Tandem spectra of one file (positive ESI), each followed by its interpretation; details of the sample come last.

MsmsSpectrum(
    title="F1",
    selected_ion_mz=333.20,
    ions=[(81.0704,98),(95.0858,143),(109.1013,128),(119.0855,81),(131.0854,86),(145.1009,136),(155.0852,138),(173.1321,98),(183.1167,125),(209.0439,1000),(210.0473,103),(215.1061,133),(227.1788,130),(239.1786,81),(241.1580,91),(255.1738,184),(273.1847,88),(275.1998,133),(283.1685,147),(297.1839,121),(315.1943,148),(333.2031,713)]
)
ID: Fragments with one fitting formula: 173.1321 C13H17+, 155.0852 C12H11+, 145.1009 C11H13+, 131.0854 C10H11+, 119.0855 C9H11+, 109.1013 C8H13+, 95.0858 C7H11+. Elutes at 2449 s.

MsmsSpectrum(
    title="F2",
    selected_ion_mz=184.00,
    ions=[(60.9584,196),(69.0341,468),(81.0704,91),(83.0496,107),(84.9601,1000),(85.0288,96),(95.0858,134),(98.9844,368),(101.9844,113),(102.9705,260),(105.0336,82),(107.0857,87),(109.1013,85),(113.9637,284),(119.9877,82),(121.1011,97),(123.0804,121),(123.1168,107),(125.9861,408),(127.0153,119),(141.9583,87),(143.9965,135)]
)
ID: Not annotated. Elutes at 2454 s.

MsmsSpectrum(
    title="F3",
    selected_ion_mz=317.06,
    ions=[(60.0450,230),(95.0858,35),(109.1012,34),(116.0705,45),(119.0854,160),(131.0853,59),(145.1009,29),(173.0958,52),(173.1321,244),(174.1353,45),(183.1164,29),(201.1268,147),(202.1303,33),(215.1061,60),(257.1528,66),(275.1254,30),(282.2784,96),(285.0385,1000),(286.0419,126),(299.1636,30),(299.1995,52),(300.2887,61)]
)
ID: Fragments with one fitting formula: 131.0853 C10H11+, 119.0854 C9H11+. Elutes at 2466 s.

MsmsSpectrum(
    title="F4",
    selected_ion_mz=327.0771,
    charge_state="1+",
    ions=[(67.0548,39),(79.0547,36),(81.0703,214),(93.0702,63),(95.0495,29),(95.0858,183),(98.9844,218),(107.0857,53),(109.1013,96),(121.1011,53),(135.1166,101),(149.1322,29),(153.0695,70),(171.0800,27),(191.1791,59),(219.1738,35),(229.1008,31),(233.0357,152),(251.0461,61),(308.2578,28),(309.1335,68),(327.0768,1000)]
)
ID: Fragments with one fitting formula: 109.1013 C8H13+, 107.0857 C8H11+, 95.0858 C7H11+, 95.0495 C6H7O+, 93.0702 C7H9+. Elutes at 2472 s.

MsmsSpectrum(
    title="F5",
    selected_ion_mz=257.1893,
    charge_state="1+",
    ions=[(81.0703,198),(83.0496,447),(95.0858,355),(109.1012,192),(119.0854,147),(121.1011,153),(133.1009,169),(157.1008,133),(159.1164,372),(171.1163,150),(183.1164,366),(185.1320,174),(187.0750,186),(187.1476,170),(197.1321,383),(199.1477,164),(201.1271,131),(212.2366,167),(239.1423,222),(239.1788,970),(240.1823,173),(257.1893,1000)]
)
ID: Fragments with one fitting formula: 171.1163 C13H15+, 159.1164 C12H15+, 157.1008 C12H13+, 133.1009 C10H13+, 119.0854 C9H11+, 109.1012 C8H13+, 95.0858 C7H11+. Elutes at 2473 s.

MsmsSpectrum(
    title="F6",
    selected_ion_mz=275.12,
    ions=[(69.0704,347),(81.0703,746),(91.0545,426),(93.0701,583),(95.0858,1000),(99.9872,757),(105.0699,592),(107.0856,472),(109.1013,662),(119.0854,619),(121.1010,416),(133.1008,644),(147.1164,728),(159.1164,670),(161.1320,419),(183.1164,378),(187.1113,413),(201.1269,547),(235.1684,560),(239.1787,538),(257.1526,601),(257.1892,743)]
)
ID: Fragments with one fitting formula: 161.1320 C12H17+, 159.1164 C12H15+, 147.1164 C11H15+, 133.1008 C10H13+, 119.0854 C9H11+, 109.1013 C8H13+, 107.0856 C8H11+, 105.0699 C8H9+, 95.0858 C7H11+, 93.0701 C7H9+, 91.0545 C7H7+. Elutes at 2474 s.

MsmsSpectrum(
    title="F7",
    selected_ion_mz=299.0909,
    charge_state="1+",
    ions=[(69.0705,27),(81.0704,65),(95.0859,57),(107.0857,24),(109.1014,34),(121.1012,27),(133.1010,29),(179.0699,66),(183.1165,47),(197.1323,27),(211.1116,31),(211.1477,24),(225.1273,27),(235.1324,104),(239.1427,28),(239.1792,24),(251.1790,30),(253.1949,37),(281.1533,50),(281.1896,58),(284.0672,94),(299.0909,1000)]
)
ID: Fragments with one fitting formula: 109.1014 C8H13+, 107.0857 C8H11+, 95.0859 C7H11+. Elutes at 2484 s.

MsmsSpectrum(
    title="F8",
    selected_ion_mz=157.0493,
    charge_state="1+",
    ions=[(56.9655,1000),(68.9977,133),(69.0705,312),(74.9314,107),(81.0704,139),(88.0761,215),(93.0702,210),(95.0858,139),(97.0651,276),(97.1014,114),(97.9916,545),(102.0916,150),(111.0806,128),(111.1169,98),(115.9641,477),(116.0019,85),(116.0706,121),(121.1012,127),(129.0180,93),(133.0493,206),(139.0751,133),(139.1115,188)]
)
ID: Fragments with one fitting formula: 129.0180 C5H5O4+, 97.0651 C6H9O+. Elutes at 2485 s.

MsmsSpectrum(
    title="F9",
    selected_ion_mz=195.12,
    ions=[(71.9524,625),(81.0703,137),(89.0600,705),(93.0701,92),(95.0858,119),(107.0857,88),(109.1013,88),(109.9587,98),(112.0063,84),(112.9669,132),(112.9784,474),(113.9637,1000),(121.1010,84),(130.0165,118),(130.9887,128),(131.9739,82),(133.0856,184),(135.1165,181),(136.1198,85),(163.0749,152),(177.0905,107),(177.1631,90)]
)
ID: Fragments with one fitting formula: 135.1165 C10H15+, 109.1013 C8H13+, 107.0857 C8H11+, 95.0858 C7H11+, 93.0701 C7H9+. Elutes at 2486 s.

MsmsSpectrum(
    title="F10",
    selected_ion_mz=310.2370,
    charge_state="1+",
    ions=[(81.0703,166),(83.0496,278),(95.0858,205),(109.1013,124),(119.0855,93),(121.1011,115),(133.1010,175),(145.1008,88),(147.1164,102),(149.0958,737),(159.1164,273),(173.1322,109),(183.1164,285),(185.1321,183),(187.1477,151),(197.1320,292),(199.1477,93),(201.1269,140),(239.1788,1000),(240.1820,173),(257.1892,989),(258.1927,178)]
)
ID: Fragments with one fitting formula: 149.0958 C10H13O+, 147.1164 C11H15+, 133.1010 C10H13+, 119.0855 C9H11+, 109.1013 C8H13+, 95.0858 C7H11+. Elutes at 2491 s.

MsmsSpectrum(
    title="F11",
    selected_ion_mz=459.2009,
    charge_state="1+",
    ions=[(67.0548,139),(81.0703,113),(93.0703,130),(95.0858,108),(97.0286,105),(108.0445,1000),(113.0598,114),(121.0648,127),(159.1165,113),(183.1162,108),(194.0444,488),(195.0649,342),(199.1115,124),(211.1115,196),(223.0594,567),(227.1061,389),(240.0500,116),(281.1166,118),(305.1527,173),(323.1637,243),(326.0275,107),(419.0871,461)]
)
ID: Fragments with one fitting formula: 159.1165 C12H15+, 121.0648 C8H9O+, 113.0598 C6H9O2+, 108.0445 C6H6NO+, 97.0286 C5H5O2+, 95.0858 C7H11+. Elutes at 2499 s.

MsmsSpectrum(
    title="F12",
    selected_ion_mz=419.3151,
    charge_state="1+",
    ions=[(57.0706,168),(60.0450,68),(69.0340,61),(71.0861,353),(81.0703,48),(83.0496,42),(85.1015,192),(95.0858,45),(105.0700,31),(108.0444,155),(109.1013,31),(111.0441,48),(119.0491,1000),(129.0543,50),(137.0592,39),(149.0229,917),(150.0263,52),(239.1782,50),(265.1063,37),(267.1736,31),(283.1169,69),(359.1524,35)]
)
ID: Fragments with one fitting formula: 129.0543 C6H9O3+, 108.0444 C6H6NO+, 85.1015 C6H13+. Elutes at 2501 s.

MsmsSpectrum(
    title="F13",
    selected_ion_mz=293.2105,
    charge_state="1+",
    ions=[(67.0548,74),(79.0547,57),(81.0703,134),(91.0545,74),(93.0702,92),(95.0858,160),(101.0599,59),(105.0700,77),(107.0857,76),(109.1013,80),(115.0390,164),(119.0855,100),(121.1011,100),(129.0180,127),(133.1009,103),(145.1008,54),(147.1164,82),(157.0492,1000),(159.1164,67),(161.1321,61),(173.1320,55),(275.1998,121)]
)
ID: Fragments with one fitting formula: 173.1320 C13H17+, 161.1321 C12H17+, 159.1164 C12H15+, 147.1164 C11H15+, 145.1008 C11H13+, 133.1009 C10H13+, 119.0855 C9H11+, 115.0390 C5H7O3+, 109.1013 C8H13+, 107.0857 C8H11+, 105.0700 C8H9+, 101.0599 C5H9O2+, 95.0858 C7H11+, 93.0702 C7H9+, 91.0545 C7H7+. Elutes at 2516 s.

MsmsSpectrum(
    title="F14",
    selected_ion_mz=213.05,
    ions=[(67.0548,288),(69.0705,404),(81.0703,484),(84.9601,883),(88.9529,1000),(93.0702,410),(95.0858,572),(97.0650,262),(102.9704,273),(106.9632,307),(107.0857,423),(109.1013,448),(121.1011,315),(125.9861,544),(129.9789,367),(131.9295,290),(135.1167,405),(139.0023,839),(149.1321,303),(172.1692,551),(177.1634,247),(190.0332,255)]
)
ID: Not annotated. Elutes at 2517 s.

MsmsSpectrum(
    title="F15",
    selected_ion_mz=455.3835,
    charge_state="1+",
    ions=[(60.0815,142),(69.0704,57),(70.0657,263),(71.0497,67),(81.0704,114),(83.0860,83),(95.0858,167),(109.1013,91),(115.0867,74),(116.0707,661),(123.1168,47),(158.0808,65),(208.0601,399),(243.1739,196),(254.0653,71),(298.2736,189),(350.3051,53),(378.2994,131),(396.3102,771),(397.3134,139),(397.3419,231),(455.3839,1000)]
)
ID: Fragments with one fitting formula: 158.0808 C7H12NO3+, 123.1168 C9H15+, 116.0707 C5H10NO2+, 115.0867 C5H11N2O+, 109.1013 C8H13+, 95.0858 C7H11+. Elutes at 2519 s.

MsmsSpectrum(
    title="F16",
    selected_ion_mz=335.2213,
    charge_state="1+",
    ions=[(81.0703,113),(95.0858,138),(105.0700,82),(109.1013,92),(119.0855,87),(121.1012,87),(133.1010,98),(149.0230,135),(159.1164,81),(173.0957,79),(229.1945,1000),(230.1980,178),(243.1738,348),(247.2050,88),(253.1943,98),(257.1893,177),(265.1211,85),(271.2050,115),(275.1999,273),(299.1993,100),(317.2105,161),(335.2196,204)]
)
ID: Fragments with one fitting formula: 159.1164 C12H15+, 133.1010 C10H13+, 119.0855 C9H11+, 109.1013 C8H13+, 105.0700 C8H9+, 95.0858 C7H11+. Elutes at 2521 s.

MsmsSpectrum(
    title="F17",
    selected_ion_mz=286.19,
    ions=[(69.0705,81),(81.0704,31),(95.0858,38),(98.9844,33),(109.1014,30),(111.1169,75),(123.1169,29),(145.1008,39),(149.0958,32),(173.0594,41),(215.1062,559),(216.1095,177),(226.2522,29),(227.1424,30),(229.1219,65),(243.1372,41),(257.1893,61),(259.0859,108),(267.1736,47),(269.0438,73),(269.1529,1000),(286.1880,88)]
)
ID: Tentative composition C19H25O2+. What was isolated is the M+1 isotope of that ion. Elutes at 2523 s.

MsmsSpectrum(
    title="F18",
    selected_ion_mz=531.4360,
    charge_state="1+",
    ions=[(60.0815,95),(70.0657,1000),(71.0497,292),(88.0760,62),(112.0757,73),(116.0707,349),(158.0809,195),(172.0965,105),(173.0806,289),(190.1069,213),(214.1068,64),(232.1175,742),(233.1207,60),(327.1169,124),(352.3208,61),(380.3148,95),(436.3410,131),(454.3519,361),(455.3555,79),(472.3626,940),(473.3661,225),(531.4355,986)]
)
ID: Fragments with one fitting formula: 173.0806 C8H13O4+, 172.0965 C8H14NO3+, 158.0809 C7H12NO3+, 116.0707 C5H10NO2+, 112.0757 C6H10NO+, 88.0760 C4H10NO+. Elutes at 2525 s.

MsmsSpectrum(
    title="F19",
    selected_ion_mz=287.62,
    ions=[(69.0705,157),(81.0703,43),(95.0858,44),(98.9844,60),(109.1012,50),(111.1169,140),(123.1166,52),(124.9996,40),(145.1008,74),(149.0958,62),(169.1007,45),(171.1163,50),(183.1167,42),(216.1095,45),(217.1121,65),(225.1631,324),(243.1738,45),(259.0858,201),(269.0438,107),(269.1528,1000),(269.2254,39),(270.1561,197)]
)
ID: No confident match or formula. Elutes at 2528 s.

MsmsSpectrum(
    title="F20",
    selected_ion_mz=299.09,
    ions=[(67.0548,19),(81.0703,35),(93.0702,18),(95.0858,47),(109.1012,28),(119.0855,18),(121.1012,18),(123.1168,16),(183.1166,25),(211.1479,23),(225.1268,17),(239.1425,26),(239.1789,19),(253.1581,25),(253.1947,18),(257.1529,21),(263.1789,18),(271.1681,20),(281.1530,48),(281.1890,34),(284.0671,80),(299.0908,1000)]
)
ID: Fragments with one fitting formula: 119.0855 C9H11+, 109.1012 C8H13+, 95.0858 C7H11+, 93.0702 C7H9+. Elutes at 2529 s.

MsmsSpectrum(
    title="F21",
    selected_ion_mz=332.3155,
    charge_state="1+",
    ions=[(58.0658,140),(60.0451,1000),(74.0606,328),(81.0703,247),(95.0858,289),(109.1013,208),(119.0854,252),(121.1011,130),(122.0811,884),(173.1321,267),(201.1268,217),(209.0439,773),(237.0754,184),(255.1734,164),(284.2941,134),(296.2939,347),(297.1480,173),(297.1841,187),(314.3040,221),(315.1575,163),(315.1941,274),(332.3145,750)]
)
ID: Fragments with one fitting formula: 122.0811 C4H12NO3+, 119.0854 C9H11+, 109.1013 C8H13+, 95.0858 C7H11+. Elutes at 2530 s.

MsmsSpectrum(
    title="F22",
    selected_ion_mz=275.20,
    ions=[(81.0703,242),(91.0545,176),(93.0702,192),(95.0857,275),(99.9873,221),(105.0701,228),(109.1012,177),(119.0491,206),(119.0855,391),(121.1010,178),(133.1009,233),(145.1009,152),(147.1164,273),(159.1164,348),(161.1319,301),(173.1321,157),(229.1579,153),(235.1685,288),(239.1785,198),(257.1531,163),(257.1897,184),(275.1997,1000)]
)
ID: Fragments with one fitting formula: 173.1321 C13H17+, 161.1319 C12H17+, 159.1164 C12H15+, 147.1164 C11H15+, 145.1009 C11H13+, 133.1009 C10H13+, 119.0855 C9H11+, 109.1012 C8H13+, 105.0701 C8H9+, 95.0857 C7H11+, 93.0702 C7H9+, 91.0545 C7H7+. Elutes at 2531 s.

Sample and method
Sample origin: Aspergillus wentii
MS platform: Q Exactive
Project: FAC-MS A terreus
Repository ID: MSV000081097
